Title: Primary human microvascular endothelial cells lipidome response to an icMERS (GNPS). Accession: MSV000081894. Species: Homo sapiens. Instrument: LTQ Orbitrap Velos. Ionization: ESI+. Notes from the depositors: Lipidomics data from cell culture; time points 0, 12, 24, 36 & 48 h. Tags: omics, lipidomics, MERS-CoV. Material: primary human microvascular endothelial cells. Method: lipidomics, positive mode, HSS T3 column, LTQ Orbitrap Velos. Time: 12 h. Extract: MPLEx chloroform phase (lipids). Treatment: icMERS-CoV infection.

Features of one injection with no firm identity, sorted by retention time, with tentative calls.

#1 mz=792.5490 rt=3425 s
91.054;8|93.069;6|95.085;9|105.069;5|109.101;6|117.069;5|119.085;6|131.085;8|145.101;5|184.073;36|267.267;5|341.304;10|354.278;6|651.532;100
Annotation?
Small ions: 145.101 C11H13+, 131.085 C10H11+, 119.085 C9H11+, 109.101 C8H13+, 105.069 C8H9+, 95.085 C7H11+, 93.069 C7H9+, 91.054 C7H7+. No formula scored well. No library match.

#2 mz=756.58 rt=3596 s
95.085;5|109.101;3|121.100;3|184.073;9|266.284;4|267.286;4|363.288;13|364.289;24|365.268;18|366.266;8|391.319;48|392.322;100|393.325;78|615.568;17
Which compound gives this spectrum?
Small ions: 95.085 C7H11+. No formula scored well. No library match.

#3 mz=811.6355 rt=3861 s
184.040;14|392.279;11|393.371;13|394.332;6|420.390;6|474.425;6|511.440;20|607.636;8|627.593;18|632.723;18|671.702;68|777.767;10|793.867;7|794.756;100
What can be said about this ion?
Ion formula probably C47H89NO7P+. The selected precursor is its M+1 isotope peak.

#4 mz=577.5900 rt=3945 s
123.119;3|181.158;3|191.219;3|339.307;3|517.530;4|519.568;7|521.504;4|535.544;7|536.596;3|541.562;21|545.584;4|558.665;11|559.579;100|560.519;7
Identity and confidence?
No formula scored well. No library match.

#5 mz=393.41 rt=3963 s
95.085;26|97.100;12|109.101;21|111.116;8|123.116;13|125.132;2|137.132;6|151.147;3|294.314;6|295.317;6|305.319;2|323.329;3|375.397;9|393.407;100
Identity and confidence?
Small ions: 151.147 C11H19+, 137.132 C10H17+, 125.132 C9H17+, 123.116 C9H15+, 111.116 C8H15+, 109.101 C8H13+, 97.100 C7H13+, 95.085 C7H11+. No formula scored well. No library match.

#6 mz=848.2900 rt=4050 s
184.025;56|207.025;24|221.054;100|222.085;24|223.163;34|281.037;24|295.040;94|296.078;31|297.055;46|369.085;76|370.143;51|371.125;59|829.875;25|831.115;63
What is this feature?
Reads as siloxane background ion. A better scan would help confirm this.

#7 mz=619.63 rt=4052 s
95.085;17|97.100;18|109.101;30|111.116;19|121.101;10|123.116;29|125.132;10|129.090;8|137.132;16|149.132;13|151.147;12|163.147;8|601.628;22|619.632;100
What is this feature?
Small ions: 151.147 C11H19+, 149.132 C11H17+, 137.132 C10H17+, 123.116 C9H15+, 111.116 C8H15+, 109.101 C8H13+, 97.100 C7H13+, 95.085 C7H11+. No formula scored well. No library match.

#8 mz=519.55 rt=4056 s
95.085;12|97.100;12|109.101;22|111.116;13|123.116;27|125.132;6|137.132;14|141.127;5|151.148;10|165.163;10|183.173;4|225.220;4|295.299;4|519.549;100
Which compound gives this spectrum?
Small ions: 165.163 C12H21+, 151.148 C11H19+, 137.132 C10H17+, 123.116 C9H15+, 111.116 C8H15+, 109.101 C8H13+, 97.100 C7H13+, 95.085 C7H11+. No formula scored well. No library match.

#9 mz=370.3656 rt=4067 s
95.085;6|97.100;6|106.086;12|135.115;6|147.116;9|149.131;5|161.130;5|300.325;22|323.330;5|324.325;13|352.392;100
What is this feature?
Small ions: 147.116 C11H15+, 106.086 C4H12NO2+, 97.100 C7H13+, 95.085 C7H11+. No formula scored well. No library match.

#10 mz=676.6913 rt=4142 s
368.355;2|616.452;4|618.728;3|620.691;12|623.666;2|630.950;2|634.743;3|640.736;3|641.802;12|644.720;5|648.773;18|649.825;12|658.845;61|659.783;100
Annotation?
Reads as inorganic or metal-containing ion.

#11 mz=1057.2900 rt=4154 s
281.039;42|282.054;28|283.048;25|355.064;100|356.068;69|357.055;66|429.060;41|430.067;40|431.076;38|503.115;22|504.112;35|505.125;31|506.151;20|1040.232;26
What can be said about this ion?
Reads as siloxane background ion. A better scan would help confirm this.

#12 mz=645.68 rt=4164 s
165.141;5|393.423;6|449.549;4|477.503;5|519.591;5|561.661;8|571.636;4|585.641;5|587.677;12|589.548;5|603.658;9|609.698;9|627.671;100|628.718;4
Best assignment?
Reads as inorganic or metal-containing ion.

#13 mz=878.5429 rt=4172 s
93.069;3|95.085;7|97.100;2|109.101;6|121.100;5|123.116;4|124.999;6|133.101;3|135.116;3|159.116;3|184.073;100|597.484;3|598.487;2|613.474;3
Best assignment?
Small ions: 109.101 C8H13+, 95.085 C7H11+. No formula scored well. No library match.

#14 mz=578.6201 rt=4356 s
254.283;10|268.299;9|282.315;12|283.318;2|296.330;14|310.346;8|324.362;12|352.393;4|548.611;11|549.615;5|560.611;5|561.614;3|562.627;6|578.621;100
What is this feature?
No formula scored well. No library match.

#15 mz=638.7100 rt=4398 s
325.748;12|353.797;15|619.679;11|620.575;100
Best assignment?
Reads as inorganic or metal-containing ion.

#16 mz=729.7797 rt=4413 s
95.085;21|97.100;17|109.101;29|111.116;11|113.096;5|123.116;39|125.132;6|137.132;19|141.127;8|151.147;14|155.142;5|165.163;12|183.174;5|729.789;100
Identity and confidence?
Small ions: 165.163 C12H21+, 151.147 C11H19+, 137.132 C10H17+, 123.116 C9H15+, 111.116 C8H15+, 109.101 C8H13+, 97.100 C7H13+, 95.085 C7H11+. No formula scored well. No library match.

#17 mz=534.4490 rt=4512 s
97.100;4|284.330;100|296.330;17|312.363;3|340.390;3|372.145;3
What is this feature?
No formula scored well. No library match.

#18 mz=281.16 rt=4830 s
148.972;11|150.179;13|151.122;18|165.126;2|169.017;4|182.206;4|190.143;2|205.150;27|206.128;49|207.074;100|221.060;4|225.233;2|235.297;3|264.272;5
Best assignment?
Small ions: 151.122 C9H15N2+. No formula scored well. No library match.

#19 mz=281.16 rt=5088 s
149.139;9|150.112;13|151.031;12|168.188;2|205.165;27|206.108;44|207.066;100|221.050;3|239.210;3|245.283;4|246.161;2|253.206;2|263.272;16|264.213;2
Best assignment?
Small ions: 150.112 C6H16NO3+, 149.139 C5H17N4O+. No formula scored well. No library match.

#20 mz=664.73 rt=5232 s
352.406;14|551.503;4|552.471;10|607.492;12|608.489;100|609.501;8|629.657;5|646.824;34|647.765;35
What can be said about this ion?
Reads as inorganic or metal-containing ion.
